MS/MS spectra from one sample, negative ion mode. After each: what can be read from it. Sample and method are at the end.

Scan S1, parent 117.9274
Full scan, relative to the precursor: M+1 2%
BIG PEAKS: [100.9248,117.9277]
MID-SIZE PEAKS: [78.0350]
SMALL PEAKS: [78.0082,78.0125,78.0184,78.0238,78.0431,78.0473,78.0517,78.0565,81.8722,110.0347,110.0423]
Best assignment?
Unassigned. Eluted at 0.2 min.

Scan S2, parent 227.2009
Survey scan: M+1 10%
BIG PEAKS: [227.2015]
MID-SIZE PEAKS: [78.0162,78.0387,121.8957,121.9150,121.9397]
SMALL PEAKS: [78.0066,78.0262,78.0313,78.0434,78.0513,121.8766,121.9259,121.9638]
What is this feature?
Tentative composition C14H27O2-. Eluted at 2.5 min.

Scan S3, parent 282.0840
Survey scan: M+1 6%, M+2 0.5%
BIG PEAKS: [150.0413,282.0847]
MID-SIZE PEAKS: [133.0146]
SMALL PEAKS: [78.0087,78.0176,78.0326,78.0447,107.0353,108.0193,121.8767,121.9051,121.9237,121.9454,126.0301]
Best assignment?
Likely formula C10H13N5O5 ([M-H]-, ion C10H12N5O5-). A better scan would help confirm this. Eluted at 9.1 min.
Annotated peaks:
  282.0847: C10H12N5O5- precursor
  150.0413: C4H8NO5- (loss of C6H4N4)
  133.0146: C4H5O5- (loss of C6H7N5)
Candidates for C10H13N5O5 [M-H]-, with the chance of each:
  Guanosine, Nc1nc2c(ncn2C2OC(CO)C(O)C2O)c(=O)[nH]1: 25%
  Nc1nc2c(cnn2C2OC(CO)C(O)C2O)c(=O)[nH]1: 7%
  Crotonoside, Nc1nc(O)nc2c1ncn2C1OC(CO)C(O)C1O: 7%
  Nc1nc2c(ncn2CC2OC(O)C(O)C2O)c(=O)[nH]1: 5%
  Nc1nc2nn(C3OC(CO)C(O)C3O)cc2c(=O)[nH]1: 5%
  none of these: 51%

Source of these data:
Organism or sample type: Mus musculus
MS platform: Thermo Q Exactive HF hybrid Orbitrap
Sample: material: cultured cells; treatment: DRP-104 (sirpiglenastat, DON pro-drug); chromatography: HILIC; SeQuant ZIC- pHILIC (150 x 2.1mm, 5um)
Dataset: Targeting Pancreatic Cancer Metabolic Dependencies through Glutamine Antagonism.
